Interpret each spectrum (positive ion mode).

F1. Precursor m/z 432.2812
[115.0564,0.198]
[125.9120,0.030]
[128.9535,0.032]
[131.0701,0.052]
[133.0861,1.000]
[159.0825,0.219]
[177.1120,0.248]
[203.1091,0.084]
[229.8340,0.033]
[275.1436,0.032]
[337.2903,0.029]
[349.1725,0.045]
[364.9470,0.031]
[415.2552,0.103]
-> [M+NH4]+ of C18H38O10, probably Nonaethylene glycol, OCCOCCOCCOCCOCCOCCOCCOCCOCCO. Estimated probability 0.78. Observed at 2.6 min.
Peak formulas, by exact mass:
  131.0701 C6H11O3+
  133.0861 C6H13O3+ (*CCOCCOCCO)
  177.1120 C8H17O4+ (*CCOCCOCCOCCO)
  415.2552 C18H39O10+
Ranked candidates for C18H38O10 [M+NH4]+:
  Nonaethylene glycol, OCCOCCOCCOCCOCCOCCOCCOCCOCCO 0.78
  none of these 0.22

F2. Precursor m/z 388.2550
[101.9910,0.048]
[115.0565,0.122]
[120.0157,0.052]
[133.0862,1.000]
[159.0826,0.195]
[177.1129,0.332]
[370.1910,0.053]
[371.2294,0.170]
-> [M+NH4]+ of C16H34O9, probably Octaethylene glycol, OCCOCCOCCOCCOCCOCCOCCOCCO. Estimated probability 0.88. Observed at 2.6 min.
Peak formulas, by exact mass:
  133.0862 C6H13O3+ (*CCOCCOCCO)
  177.1129 C8H17O4+ (*CCOCCOCCOCCO)
Ranked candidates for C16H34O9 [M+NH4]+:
  Octaethylene glycol, OCCOCCOCCOCCOCCOCCOCCOCCO 0.88
  none of these 0.12

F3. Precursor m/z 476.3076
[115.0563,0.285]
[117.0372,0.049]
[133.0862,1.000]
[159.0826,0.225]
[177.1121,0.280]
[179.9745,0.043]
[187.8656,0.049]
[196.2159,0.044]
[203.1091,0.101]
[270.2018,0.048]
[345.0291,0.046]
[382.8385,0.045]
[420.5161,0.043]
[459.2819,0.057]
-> [M+NH4]+ of C20H42O11, probably decaethylene glycol, OCCOCCOCCOCCOCCOCCOCCOCCOCCOCCO. This scan alone may not settle the call. Estimated probability 0.72. Observed at 2.6 min.
Peak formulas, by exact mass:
  133.0862 C6H13O3+ (*CCOCCOCCO)
  177.1121 C8H17O4+ (*CCOCCOCCOCCO)
  459.2819 C20H43O11+
Ranked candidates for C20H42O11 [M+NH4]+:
  decaethylene glycol, OCCOCCOCCOCCOCCOCCOCCOCCOCCOCCO 0.72
  none of these 0.28

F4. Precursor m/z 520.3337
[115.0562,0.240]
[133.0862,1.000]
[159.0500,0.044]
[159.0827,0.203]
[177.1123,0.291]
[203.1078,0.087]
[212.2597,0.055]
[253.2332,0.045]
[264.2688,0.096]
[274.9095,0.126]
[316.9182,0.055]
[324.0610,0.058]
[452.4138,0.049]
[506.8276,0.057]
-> [M+NH4]+ of C22H46O12, probably undecaethylene glycol, OCCOCCOCCOCCOCCOCCOCCOCCOCCOCCOCCO. This scan alone may not settle the call. Estimated probability 0.72. Observed at 2.6 min.
Peak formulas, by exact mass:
  133.0862 C6H13O3+ (*CCOCCOCCO)
  177.1123 C8H17O4+ (*CCOCCOCCOCCO)
  203.1078 C13H15O2+
  264.2688 C18H34N+
Ranked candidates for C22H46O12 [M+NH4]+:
  undecaethylene glycol, OCCOCCOCCOCCOCCOCCOCCOCCOCCOCCOCCO 0.72
  CCOC(O)COCCOCCOCCOCCOCCOCCOCCOCCOCCO 0.06
  none of these 0.22

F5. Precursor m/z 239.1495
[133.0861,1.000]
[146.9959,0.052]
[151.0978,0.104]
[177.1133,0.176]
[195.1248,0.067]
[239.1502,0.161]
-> [M+H]+ of C10H22O6; a weak lead is pentaethylene glycol, OCCOCCOCCOCCOCCO or something close to it. This scan alone may not settle the call. Estimated probability 0.59. Observed at 2.7 min.
Peak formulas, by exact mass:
  133.0861 C6H13O3+
  177.1133 C8H17O4+
  239.1502 C10H23O6+ (precursor)
Ranked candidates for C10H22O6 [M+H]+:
  pentaethylene glycol, OCCOCCOCCOCCOCCO 0.27
  none of these 0.73

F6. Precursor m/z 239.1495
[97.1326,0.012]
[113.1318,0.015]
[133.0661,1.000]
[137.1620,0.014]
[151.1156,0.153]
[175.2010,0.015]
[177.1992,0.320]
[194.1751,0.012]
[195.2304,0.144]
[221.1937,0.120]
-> Ion formula probably C10H23O6+. This scan alone may not settle the call. Much of the strong signal is not assigned to this ion. Observed at 2.7 min.

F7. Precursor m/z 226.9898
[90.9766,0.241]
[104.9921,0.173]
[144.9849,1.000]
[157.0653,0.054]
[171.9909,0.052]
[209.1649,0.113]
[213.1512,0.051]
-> Likely inorganic or metal-containing ion. Estimated probability 0.80. Observed at 2.7 min.

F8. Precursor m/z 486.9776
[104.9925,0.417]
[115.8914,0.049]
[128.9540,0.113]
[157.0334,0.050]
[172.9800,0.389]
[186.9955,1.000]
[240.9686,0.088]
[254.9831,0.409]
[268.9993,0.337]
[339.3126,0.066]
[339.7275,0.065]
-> Likely salt cluster ion: C10H12O10F3Na6+. Estimated probability 0.77. Observed at 2.7 min.

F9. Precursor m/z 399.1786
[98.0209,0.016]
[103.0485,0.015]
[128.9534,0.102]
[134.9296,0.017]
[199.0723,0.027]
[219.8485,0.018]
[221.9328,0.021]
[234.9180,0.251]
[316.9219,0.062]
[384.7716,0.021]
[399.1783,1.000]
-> Ion formula probably C21H28NaO6+. This scan alone may not settle the call. Observed at 2.7 min.

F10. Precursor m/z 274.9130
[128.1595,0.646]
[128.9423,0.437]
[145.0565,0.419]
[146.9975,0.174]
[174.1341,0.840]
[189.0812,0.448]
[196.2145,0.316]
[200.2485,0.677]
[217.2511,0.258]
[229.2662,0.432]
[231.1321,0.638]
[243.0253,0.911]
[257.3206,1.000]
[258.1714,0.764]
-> Likely inorganic or metal-containing ion. This scan alone may not settle the call. Estimated probability 0.78. Observed at 2.9 min.

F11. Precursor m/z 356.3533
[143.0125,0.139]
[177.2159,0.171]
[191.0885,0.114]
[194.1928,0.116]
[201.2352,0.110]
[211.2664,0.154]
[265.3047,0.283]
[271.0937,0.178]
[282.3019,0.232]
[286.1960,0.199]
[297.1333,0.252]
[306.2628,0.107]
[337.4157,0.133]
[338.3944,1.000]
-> Ion formula probably C22H46NO2+. This scan alone may not settle the call. Much of the strong signal is not assigned to this ion. Observed at 2.9 min.

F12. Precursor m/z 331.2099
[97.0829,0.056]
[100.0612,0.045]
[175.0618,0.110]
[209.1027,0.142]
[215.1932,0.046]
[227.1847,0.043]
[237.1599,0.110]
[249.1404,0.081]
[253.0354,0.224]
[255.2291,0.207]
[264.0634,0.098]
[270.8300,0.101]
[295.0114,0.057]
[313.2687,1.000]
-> Ion formula probably C15H32NaO6+. This ion alone may not settle the call. Much of the strong signal is not assigned to this ion. Observed at 3.0 min.

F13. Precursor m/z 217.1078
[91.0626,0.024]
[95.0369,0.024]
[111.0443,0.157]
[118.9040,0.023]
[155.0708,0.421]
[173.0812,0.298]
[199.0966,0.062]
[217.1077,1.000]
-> Ion formula probably C10H17O5+. This scan alone may not settle the call. Estimated probability 0.66. Observed at 3.0 min.
Peak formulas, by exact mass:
  111.0443 C6H7O2+
  155.0708 C8H11O3+
  173.0812 C8H13O4+
  199.0966 C10H15O4+
  217.1077 C10H17O5+ (precursor)
Ranked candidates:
  Lactone G (AA-DEG), O=C1CCCCC(=O)OCCOCCO1 as [M+H]+ 0.42
  bis(2-hydroxyethyl) hexanedioate, O=C(CCCCC(=O)OCCO)OCCO as [M+H-H2O]+ 0.05
  6-[2-(2-hydroxyethoxy)ethoxy]-6-oxohexanoic acid, O=C(O)CCCCC(=O)OCCOCCO as [M+H-H2O]+ 0.04
  none of these 0.49

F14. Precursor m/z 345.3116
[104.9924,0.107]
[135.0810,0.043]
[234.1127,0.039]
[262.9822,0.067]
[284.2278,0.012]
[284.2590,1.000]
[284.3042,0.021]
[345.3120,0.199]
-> Ion formula probably C19H41N2O3+. Estimated probability 0.54. Observed at 3.1 min.
Peak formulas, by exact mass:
  135.0810 C9H11O+
  284.2590 C17H34NO2+
  345.3120 C19H41N2O3+ (precursor)
Ranked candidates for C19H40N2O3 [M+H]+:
  C[N+](C)([O-])CCCNC(=O)CCCCCCCCCCCCCO (in silico) 0.13
  none of these 0.87

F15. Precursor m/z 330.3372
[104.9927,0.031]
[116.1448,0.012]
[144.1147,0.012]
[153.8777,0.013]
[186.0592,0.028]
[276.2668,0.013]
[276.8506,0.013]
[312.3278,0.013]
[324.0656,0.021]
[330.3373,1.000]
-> Ion formula probably C20H44NO2+. Observed at 3.1 min.

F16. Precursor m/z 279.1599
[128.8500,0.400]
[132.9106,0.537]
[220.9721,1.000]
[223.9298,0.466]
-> Ion formula probably C16H23O4+. This scan alone may not settle the call. Observed at 3.1 min.

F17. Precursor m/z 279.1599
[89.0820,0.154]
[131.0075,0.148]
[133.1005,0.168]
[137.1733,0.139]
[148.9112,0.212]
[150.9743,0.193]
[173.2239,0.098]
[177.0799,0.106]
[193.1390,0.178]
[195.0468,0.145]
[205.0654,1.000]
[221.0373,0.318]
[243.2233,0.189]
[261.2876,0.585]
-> Ion formula probably C16H23O4+. This scan alone may not settle the call. Much of the strong signal is not assigned to this ion. Observed at 3.1 min.

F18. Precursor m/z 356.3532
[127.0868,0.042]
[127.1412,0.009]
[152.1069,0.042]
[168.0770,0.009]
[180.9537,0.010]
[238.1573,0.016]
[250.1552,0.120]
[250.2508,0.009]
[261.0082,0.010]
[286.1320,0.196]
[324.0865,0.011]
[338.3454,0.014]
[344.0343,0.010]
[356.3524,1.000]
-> Ion formula probably C22H46NO2+. This scan alone may not settle the call. Observed at 3.3 min.

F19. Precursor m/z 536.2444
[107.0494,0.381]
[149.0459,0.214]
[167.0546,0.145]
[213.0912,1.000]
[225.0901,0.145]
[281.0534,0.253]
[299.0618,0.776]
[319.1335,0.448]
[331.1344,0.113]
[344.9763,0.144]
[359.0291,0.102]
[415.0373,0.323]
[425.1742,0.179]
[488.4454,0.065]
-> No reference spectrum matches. No formula scored well. Small ions: 149.0459 C6H5N4O+, 107.0494 C7H7O+. Observed at 3.4 min.

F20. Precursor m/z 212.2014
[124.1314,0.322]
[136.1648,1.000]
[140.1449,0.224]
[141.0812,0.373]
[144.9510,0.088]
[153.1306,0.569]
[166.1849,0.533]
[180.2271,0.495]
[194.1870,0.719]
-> Ion formula probably C13H26NO+. This scan alone may not settle the call. Much of the strong signal is not assigned to this ion. Observed at 3.5 min.

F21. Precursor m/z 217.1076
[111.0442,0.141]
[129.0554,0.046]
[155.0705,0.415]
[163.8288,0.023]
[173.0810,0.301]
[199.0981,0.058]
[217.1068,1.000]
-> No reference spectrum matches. Formula candidates: C10H17O5+ (score 0.90, explains 72%). The first would be C10H16O5 as [M+H]+. Assuming C10H17O5+: assigned ions: 173.0810 C8H13O4+, 155.0705 C8H11O3+, 129.0554 C6H9O3+, 111.0442 C6H7O2+. Neutral losses: H2O to 199.0981. Observed at 3.6 min.

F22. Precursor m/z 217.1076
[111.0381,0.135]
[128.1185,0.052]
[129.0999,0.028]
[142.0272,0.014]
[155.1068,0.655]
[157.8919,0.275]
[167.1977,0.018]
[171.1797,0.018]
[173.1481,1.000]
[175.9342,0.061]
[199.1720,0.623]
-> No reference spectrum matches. No formula scored well. Small ions: 155.1068 C9H15O2+. Observed at 3.6 min.

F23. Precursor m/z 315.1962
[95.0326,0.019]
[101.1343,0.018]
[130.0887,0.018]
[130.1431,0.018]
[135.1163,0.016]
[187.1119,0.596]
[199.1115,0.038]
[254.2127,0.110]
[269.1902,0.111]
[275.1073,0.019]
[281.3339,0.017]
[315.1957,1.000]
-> [M+H]+ of C20H26O3, probably CC(C)c1ccc2c(c1)C(=O)CC1C(C)(C(=O)O)CCCC21C. Estimated probability 0.71. Observed at 3.8 min.
Peak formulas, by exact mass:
  187.1119 C13H15O+
  199.1115 C14H15O+
  269.1902 C19H25O+
  315.1957 C20H27O3+ (precursor)
Ranked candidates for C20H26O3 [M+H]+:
  CC(C)c1ccc2c(c1)C(=O)CC1C(C)(C(=O)O)CCCC21C 0.71
  CC(C)c1ccc2c(c1)CC(=O)C1C(C)(C(=O)O)CCCC21C 0.06
  CC(C)c1ccc2c(c1)C(=O)CC1C(C)(OC=O)CCCC21C 0.04
  CC(C)c1ccc2c(c1)C(=O)CC1(C)C(C(=O)O)CCCC21C 0.03
  none of these 0.16

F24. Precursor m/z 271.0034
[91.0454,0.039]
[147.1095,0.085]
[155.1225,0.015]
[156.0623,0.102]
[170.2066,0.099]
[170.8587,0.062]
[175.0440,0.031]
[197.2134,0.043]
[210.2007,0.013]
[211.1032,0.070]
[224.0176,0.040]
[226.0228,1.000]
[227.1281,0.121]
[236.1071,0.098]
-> Likely inorganic or metal-containing ion. This scan alone may not settle the call. Estimated probability 0.78. Observed at 3.8 min.

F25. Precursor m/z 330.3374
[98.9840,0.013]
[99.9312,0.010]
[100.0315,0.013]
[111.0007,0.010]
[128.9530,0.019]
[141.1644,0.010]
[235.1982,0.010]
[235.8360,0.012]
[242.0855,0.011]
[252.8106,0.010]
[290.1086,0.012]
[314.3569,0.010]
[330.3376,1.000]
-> Ion formula probably C20H44NO2+. This scan alone may not settle the call. Observed at 3.9 min.

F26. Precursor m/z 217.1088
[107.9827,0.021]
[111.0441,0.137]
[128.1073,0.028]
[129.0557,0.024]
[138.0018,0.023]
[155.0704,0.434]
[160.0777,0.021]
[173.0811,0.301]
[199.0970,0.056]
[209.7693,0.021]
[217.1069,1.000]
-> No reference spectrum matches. No formula scored well. Small ions: 173.0811 C8H13O4+, 155.0704 C8H11O3+, 128.1073 C7H14NO+, 111.0441 C6H7O2+. Observed at 3.9 min.

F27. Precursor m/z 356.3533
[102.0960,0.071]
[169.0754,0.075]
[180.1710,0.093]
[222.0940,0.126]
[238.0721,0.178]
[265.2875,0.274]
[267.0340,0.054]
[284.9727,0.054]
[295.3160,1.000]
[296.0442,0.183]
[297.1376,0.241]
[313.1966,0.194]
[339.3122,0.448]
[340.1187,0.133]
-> Ion formula probably C22H46NO2+. This scan alone may not settle the call. Much of the strong signal is not assigned to this ion. Observed at 4.0 min.

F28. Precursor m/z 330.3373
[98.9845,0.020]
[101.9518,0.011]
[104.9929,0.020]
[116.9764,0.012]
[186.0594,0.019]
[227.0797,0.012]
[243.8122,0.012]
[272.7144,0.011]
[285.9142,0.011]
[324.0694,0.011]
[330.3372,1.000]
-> Ion formula probably C20H44NO2+. Observed at 4.1 min.

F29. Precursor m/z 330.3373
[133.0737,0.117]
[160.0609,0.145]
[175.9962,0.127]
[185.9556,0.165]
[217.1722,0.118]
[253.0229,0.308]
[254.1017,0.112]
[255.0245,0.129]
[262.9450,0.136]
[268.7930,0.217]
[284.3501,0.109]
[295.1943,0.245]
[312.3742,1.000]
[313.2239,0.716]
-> Ion formula probably C20H44NO2+. Much of the strong signal is not assigned to this ion. Observed at 4.1 min.

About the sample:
Organism: Homo sapiens
Mass spectrometer: LTQ Orbitrap Velos
Run details: treatment: viral protein N plasmid; time: 48 h; strain: HEK293T; material: cells
Data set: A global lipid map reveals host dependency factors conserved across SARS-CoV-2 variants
